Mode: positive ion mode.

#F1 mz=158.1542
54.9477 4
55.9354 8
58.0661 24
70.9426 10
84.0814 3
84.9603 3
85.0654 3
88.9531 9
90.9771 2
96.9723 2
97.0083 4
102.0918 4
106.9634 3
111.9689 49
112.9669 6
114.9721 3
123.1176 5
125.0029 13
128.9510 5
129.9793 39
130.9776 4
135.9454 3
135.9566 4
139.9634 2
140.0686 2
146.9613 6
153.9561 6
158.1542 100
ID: Best ion formula, uncertain: C9H20NO+. Retention 157 s.

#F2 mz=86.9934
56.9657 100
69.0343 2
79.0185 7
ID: Reads as inorganic or metal-containing ion. Estimated probability 0.80. Retention 159 s.

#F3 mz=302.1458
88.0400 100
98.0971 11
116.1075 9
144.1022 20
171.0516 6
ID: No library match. Formula: undetermined. By mass alone: 98.0971 C6H12N+, 88.0400 C3H6NO2+. Retention 159 s.

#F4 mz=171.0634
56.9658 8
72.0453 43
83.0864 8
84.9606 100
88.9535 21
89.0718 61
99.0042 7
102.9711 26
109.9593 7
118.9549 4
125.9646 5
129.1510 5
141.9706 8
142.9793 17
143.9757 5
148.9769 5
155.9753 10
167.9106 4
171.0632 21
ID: Best ion formula, uncertain: C6H12NaO4+. The call may need more than this one scan. Much of the strong signal is not assigned to this ion. Retention 164 s.

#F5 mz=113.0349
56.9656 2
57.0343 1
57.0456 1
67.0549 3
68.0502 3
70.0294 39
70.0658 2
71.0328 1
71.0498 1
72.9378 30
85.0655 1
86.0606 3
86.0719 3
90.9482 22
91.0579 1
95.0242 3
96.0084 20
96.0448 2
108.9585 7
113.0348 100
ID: Likely Uracil, O=c1cc[nH]c(=O)[nH]1 (C4H4N2O2, [M+H]+). Retention 168 s.

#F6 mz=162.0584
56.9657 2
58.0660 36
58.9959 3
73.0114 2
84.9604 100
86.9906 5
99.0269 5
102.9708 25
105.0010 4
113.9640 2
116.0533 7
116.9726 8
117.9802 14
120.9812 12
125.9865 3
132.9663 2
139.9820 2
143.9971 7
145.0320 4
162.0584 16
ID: Best ion formula, uncertain: C6H12NO2S+. The call may need more than this one scan. Much of the strong signal is not assigned to this ion. Retention 171 s.

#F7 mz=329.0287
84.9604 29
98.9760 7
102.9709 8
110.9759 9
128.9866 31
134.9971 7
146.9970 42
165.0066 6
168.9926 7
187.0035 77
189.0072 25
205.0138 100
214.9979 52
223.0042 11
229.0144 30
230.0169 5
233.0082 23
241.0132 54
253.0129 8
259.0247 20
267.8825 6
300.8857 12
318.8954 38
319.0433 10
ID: Reads as calcium adduct ion (CaC10H13N2O8+). Estimated probability 0.76. Retention 172 s.

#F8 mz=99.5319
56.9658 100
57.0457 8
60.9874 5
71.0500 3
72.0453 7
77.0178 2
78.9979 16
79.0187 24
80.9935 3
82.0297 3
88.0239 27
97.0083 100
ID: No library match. Formula: undetermined. Retention 172 s.

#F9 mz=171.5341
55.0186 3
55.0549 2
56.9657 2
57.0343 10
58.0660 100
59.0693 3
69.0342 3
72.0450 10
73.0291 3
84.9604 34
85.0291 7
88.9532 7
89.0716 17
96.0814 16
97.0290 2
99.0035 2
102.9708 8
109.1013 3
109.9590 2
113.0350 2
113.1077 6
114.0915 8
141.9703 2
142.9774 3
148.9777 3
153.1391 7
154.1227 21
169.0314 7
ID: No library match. Formula: undetermined. Retention 173 s.

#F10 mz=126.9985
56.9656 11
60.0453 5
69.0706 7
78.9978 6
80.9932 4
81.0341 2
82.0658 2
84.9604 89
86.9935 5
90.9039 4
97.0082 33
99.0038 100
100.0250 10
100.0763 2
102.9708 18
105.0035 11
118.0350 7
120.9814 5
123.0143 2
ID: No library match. Formula: undetermined. Mass differences fit CO to 99.0038. Retention 175 s.

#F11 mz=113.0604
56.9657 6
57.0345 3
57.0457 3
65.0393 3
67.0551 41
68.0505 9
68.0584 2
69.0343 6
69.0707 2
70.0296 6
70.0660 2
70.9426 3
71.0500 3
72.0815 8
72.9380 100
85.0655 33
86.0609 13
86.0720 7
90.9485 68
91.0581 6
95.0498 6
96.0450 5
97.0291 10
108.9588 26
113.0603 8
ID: C6H9O2+; most likely C6H8O2 as [M+H]+. No structure assigned. Much of the strong signal is not assigned to this ion. Retention 180 s.

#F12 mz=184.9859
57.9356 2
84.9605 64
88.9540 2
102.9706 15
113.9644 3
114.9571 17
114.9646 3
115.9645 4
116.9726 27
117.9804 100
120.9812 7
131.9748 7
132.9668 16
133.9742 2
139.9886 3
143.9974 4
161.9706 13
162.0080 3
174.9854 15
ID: Reads as inorganic or metal-containing ion. Estimated probability 0.80. Retention 183 s.

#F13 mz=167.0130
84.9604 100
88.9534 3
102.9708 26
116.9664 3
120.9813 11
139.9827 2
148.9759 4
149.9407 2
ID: Reads as inorganic or metal-containing ion. Estimated probability 0.80. Retention 185 s.

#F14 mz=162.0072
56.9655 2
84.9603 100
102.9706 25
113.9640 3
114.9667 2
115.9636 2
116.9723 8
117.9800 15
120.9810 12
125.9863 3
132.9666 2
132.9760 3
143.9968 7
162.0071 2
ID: Reads as inorganic or metal-containing ion. Estimated probability 0.80. Retention 187 s.

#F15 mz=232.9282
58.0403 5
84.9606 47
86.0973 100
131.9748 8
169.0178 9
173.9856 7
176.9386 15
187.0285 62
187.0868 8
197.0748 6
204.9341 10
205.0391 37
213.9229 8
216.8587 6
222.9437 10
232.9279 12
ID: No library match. Formula: undetermined. Mass differences fit CO to 204.9341. Retention 189 s.

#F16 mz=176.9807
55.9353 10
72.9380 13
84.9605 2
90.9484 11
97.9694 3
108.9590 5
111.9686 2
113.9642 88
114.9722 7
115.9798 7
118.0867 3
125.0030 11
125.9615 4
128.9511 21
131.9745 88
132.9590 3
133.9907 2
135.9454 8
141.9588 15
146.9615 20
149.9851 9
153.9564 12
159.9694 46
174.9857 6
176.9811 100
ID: Reads as inorganic or metal-containing ion. Estimated probability 0.80. Retention 190 s.

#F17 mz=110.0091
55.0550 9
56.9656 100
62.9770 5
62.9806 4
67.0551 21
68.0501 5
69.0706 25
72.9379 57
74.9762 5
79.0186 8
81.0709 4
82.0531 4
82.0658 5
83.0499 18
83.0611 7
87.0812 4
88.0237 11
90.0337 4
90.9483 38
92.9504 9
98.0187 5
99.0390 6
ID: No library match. Formula: undetermined. Retention 192 s.

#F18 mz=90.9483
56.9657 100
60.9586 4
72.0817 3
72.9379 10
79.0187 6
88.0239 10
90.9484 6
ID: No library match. Formula: undetermined. Mass differences fit H2O to 72.9379. Retention 196 s.

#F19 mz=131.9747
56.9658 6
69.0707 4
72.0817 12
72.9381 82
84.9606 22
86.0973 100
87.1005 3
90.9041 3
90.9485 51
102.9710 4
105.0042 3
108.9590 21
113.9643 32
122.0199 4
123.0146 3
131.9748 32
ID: Reads as inorganic or metal-containing ion. Estimated probability 0.80. Retention 197 s.

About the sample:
Organism or sample type: Equus caballus
Material: blood plasma
Method: dd-MS2 acquisition
Dataset: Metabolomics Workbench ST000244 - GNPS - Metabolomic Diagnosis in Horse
